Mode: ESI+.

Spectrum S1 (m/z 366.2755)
strong (>30%): 196.134 [C11H18NO2+] 321.218 [C18H29N2O3+ loss of C2H7N]
medium (5-30%): 126.092 [C7H12NO+] 136.113 [C9H14N+] 178.123 [C11H16NO+] 197.138 217.087 261.197 [C16H25N2O+] 262.200 322.222
weak (<5%): 81.070 83.086 93.070 97.065 179.126 183.118 303.207 333.170
What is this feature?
C20H36N3O3+; most likely C20H35N3O3 as [M+H]+. No structure assigned. RT = 229 s

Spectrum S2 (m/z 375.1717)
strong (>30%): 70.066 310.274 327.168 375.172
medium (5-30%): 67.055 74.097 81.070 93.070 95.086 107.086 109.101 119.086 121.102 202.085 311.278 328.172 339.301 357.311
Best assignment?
Losses from the precursor: CH4S to 327.168. Low-mass fragments fit 121.102 C9H13+, 119.086 C9H11+, 109.101 C8H13+, 107.086 C8H11+, 95.086 C7H11+, 93.070 C7H9+, 81.070 C6H9+, 74.097 C4H12N+, 70.066 C4H8N+, 67.055 C5H7+. RT = 236 s

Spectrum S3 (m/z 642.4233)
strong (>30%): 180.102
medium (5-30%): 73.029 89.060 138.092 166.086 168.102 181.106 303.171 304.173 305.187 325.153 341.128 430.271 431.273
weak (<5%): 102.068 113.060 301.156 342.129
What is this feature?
Low-mass fragments fit 138.092 C8H12NO+, 89.060 C4H9O2+, 73.029 C3H5O2+. RT = 239 s

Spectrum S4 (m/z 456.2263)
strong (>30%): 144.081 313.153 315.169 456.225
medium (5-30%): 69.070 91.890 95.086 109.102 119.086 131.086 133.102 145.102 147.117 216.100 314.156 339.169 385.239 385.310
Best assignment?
Low-mass fragments fit 147.117 C11H15+, 145.102 C11H13+, 144.081 C10H10N+, 133.102 C10H13+, 131.086 C10H11+, 119.086 C9H11+, 109.102 C8H13+, 95.086 C7H11+, 69.070 C5H9+. RT = 256 s

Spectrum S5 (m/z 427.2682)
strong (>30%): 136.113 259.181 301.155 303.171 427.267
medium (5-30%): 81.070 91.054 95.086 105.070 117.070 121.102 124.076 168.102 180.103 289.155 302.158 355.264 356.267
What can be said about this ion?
Low-mass fragments fit 136.113 C9H14N+, 124.076 C7H10NO+, 121.102 C9H13+, 117.070 C9H9+, 105.070 C8H9+, 95.086 C7H11+, 91.054 C7H7+, 81.070 C6H9+. RT = 237 s

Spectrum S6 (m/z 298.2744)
strong (>30%): 120.081 [C8H10N+] 166.087
medium (5-30%): 69.070 [C5H9+] 79.055 [C6H7+] 81.070 [C6H9+] 83.086 [C6H11+] 93.070 [C7H9+] 95.086 [C7H11+] 97.101 [C7H13+] 105.070 [C8H9+] 107.086 [C8H11+] 112.076 [C6H10NO+] 121.084 121.101 [C9H13+] 163.148 [C12H19+] 169.065 215.071 283.173
What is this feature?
Tentative composition C18H36NO2+. RT = 245 s

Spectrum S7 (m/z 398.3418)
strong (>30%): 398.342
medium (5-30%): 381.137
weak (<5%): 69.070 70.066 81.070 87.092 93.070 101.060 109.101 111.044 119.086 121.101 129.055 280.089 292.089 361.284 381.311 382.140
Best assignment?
Tentative composition C27H44NO+. This scan alone may not settle the call. RT = 241 s

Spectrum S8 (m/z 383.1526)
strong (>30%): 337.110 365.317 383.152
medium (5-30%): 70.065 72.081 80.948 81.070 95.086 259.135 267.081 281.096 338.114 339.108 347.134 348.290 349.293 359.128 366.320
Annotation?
C22H24ClN2O2+; most likely C22H23ClN2O2 as [M+H]+. No structure assigned. RT = 238 s

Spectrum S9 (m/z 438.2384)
strong (>30%): 130.066 [C9H8N+]
medium (5-30%): 126.092 [C7H12NO+] 131.069 166.086 [C9H12NO2+] 291.170 [C16H23N2O3+] 309.181 [C16H25N2O4+]
weak (<5%): 83.086 148.076 180.102 184.097 292.173
Identity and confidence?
C25H32N3O4+; most likely C25H31N3O4 as [M+H]+. No structure assigned. RT = 223 s

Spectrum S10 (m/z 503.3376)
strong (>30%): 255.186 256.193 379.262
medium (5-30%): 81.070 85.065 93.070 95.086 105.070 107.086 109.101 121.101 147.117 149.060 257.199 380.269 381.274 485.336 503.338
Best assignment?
Low-mass fragments fit 147.117 C11H15+, 121.101 C9H13+, 109.101 C8H13+, 107.086 C8H11+, 105.070 C8H9+, 95.086 C7H11+, 93.070 C7H9+, 85.065 C5H9O+, 81.070 C6H9+. RT = 245 s

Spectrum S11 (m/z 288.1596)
strong (>30%): 288.159 [precursor]
medium (5-30%): 72.081 [C4H10N+] 81.070 [C6H9+] 90.977 95.086 [C7H11+] 98.060 [C5H8NO+] 105.070 [C8H9+] 113.060 [C6H9O2+] 121.102 [C9H13+] 123.044 [C7H7O2+] 123.081 [C8H11O+] 162.092 [C10H12NO+] 165.115 [C10H15NO+•] 188.071 [C11H10NO2+] 220.935 226.181 235.170 247.180
What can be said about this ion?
C17H22NO3+; most likely C17H21NO3 as [M+H]+. No structure assigned. RT = 223 s.
Chance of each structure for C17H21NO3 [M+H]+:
  O=C(C=CC=CCCc1ccc(O)c(O)c1)N1CCCC1 (in silico), p=0.20
  not listed, p=0.80

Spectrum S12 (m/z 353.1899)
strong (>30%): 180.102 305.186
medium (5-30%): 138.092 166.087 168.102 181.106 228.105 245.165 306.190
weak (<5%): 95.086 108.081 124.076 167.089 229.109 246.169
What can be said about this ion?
Losses from the precursor: CH4S to 305.186. Formula candidates: C18H29N2O3S+ 0.59. The first would be C18H28N2O3S as [M+H]+. Assuming C18H29N2O3S+: fragments: 305.186 C17H25N2O3+, 245.165 C15H21N2O+, 228.105 C11H18NO2S+, 180.102 C10H14NO2+, 168.102 C9H14NO2+, 166.087 C9H12NO2+, 138.092 C8H12NO+, 108.081 C7H10N+. RT = 235 s

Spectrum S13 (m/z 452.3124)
strong (>30%): 406.307 [C23H40N3O3+ loss of CH2O2] 452.312 [precursor]
medium (5-30%): 110.072 [C5H8N3+] 180.102 [C10H14NO2+] 407.311
weak (<5%): 81.070 [C6H9+] 95.061 [C5H7N2+] 95.086 144.081 [C10H10N+] 148.074 156.077 373.286 379.296 [C22H39N2O3+ loss of C2H3NO2] 388.297 [C23H38N3O2+ loss of CH2O2 + H2O] 389.300 391.296 [C23H39N2O3+ loss of CH3NO2] 392.299 408.322 [C23H42N3O3+ loss of CO2]
Best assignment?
C24H42N3O5+; most likely C24H41N3O5 as [M+H]+. No structure assigned. RT = 228 s.
Chance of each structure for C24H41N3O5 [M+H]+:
  O=C(O)CCCCCCCCCCCCCCCCC(=O)NC(Cc1cnc[nH]1)C(=O)O (in silico), p=0.17
  not listed, p=0.83

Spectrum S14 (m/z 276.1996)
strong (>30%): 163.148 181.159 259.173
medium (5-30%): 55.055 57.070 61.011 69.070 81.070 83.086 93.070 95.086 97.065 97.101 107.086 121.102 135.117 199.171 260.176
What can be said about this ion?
Losses from the precursor: NH3 to 259.173. Formula candidates: C14H30NO2S+ 0.86. The first would be C14H29NO2S as [M+H]+. Assuming C14H30NO2S+: assigned ions: 259.173 C14H27O2S+, 199.171 C12H23O2+, 181.159 C12H21O+, 163.148 C12H19+, 135.117 C10H15+, 121.102 C9H13+, 107.086 C8H11+, 97.101 C7H13+, 97.065 C6H9O+, 95.086 C7H11+, 93.070 C7H9+, 83.086 C6H11+, 81.070 C6H9+, 69.070 C5H9+, 61.011 C2H5S+, 57.070 C4H9+, 55.055 C4H7+. RT = 244 s

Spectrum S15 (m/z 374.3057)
strong (>30%): 339.269 [C24H35O+ loss of H2O + NH3] 356.295 [C24H38NO+ loss of H2O] 357.299
medium (5-30%): 81.070 [C6H9+] 100.076 [C5H10NO+] 107.086 [C8H11+] 121.101 [C9H13+] 135.117 [C10H15+] 147.117 [C11H15+] 149.133 [C11H17+] 159.117 [C12H15+] 161.133 [C12H17+] 201.164 [C15H21+] 215.180 [C16H23+] 243.211 [C18H27+] 321.258 [C24H33+ loss of 2 H2O + NH3] 340.272 374.306 [precursor]
What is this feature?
Tentative composition C24H40NO2+. RT = 250 s.
Chance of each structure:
  CC(CCC(N)=O)C1CCC2C3CC=C4CC(O)CCC4(C)C3CCC12C as [M+H]+, p=0.18
  CC(CCC(N)=O)C1CCC2C3C(O)CC4CC(O)CCC4(C)C3CCC12C as [M+H-H2O]+, p=0.05
  CC(CCC(N)=O)C1CCC2C3CC(O)C4CC(O)CCC4(C)C3CCC12C as [M+H-H2O]+ (in silico), p=0.04
  not listed, p=0.73

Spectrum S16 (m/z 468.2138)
strong (>30%): 81.070 [C6H9+] 95.086 [C7H11+] 109.101 [C8H13+] 121.102 [C9H13+] 287.200 [C19H27O2+] 344.173 [C19H24N2O4+•] 397.310 415.321 433.331
medium (5-30%): 107.086 [C8H11+] 119.086 [C9H11+] 133.102 [C10H13+] 145.102 [C11H13+] 147.117 [C11H15+] 315.233 379.300 401.278 468.213 [precursor]
What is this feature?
C25H30N3O6+; most likely C25H29N3O6 as [M+H]+. No structure assigned. Likely class: Tetrapyrroles and derivatives. This scan alone may not settle the call. RT = 234 s

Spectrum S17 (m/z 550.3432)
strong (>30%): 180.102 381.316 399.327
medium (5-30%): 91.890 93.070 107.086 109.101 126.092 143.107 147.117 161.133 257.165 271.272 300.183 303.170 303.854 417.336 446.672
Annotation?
Low-mass fragments fit 161.133 C12H17+, 147.117 C11H15+, 143.107 C8H15O2+, 126.092 C7H12NO+, 109.101 C8H13+, 107.086 C8H11+, 93.070 C7H9+. RT = 239 s

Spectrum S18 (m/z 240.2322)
strong (>30%): 240.232 [precursor]
medium (5-30%): 57.070 [C4H9+] 69.070 [C5H9+] 81.070 [C6H9+] 83.086 [C6H11+] 89.060 91.888 91.890 95.086 [C7H11+] 100.112 [C6H14N+] 107.086 [C8H11+] 109.102 [C8H13+] 119.086 [C9H11+] 121.101 [C9H13+] 123.081 [C8H11O+] 183.175 [C12H23O+ loss of C3H7N] 187.148 223.170
Which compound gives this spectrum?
Tentative composition C15H30NO+. RT = 254 s

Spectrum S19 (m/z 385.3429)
strong (>30%): 180.102 [C10H14NO2+]
medium (5-30%): 72.081 [C4H10N+] 181.106 350.306 [C22H40NO2+ loss of H2O + NH3] 367.332 [C22H43N2O2+ loss of H2O] 385.343 [precursor]
weak (<5%): 81.070 95.086 [C7H11+] 107.086 126.092 [C7H12NO+] 135.117 145.101 147.117 159.117 260.128 349.290 351.309 368.336
Identity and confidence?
C22H45N2O3+; most likely C22H44N2O3 as [M+H]+. No structure assigned. This scan alone may not settle the call. RT = 248 s

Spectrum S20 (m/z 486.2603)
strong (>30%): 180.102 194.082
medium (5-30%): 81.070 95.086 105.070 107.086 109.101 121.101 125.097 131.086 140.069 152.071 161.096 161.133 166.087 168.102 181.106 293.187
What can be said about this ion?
Formula candidates: C26H36N3O6+ 0.51. Assuming C26H36N3O6+: fragments: 293.187 C16H25N2O3+, 194.082 C10H12NO3+, 180.102 C10H14NO2+, 168.102 C9H14NO2+, 166.087 C9H12NO2+, 161.133 C12H17+, 161.096 C11H13O+, 152.071 C8H10NO2+, 131.086 C10H11+, 125.097 C8H13O+, 121.101 C9H13+, 109.101 C8H13+, 107.086 C8H11+, 105.070 C8H9+, 95.086 C7H11+, 81.070 C6H9+. RT = 225 s

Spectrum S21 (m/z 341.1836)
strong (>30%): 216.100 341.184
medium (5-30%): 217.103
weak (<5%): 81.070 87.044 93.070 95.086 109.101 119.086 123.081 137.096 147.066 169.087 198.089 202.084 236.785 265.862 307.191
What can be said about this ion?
Low-mass fragments fit 147.066 C6H11O4+, 87.044 C4H7O2+, 81.070 C6H9+. RT = 222 s

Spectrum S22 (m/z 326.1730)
strong (>30%): 326.173 [precursor]
medium (5-30%): 107.049 [C7H7O+] 221.063
weak (<5%): 79.054 [C6H7+] 81.070 [C6H9+] 93.070 [C7H9+] 95.086 [C7H11+] 107.086 [C8H11+] 109.101 [C8H13+] 119.086 [C9H11+] 133.102 [C10H13+] 135.117 [C10H15+] 137.133 [C10H17+] 151.076 [C9H11O2+] 159.117 [C12H15+] 161.133 [C12H17+] 202.084 [C10H13NNaO2+] 273.185 [C18H25O2+ loss of NNaO]
Annotation?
Tentative composition C18H25NNaO3+. RT = 243 s

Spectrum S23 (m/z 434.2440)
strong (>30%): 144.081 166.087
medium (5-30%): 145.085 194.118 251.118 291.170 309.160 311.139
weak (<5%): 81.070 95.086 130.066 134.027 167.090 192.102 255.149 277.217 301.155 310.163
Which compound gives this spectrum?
Formula candidates: C26H32N3O3+ 0.82. The first would be C26H31N3O3 as [M+H]+. Assuming C26H32N3O3+: main product ions: 311.139 C18H19N2O3+, 309.160 C19H21N2O2+, 291.170 C16H23N2O3+, 251.118 C16H15N2O+, 194.118 C11H16NO2+, 166.087 C9H12NO2+, 144.081 C10H10N+. RT = 256 s

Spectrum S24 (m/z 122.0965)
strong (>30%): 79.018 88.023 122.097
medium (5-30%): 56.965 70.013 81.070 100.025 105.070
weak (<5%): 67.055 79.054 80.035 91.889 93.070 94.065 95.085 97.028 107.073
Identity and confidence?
Ion formula C8H12N+; adduct and structure open. May be an in-source fragment. Much of the strong signal is not assigned to this ion. RT = 219 s

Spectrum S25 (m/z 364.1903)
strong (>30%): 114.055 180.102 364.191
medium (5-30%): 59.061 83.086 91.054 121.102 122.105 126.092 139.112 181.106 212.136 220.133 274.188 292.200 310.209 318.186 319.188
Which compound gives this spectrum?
Losses from the precursor: CH2O2 to 318.186. Formula candidates: C15H30N3O5S+ 0.67; C23H26NO3+ 0.22. The first would be C15H29N3O5S as [M+H]+. Assuming C15H30N3O5S+: fragment formulas: 318.186 C14H28N3O3S+, 220.133 C13H18NO2+, 180.102 C10H14NO2+, 139.112 C9H15O+, 126.092 C7H12NO+, 121.102 C9H13+, 114.055 C5H8NO2+, 91.054 C7H7+, 83.086 C6H11+, 59.061 C2H7N2+. RT = 218 s

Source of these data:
Species: Homo sapiens
Acquired on: Q Exactive
Preparation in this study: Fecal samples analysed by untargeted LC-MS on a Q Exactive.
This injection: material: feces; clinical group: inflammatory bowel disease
Title: IBD Stool Samples Metabolomics
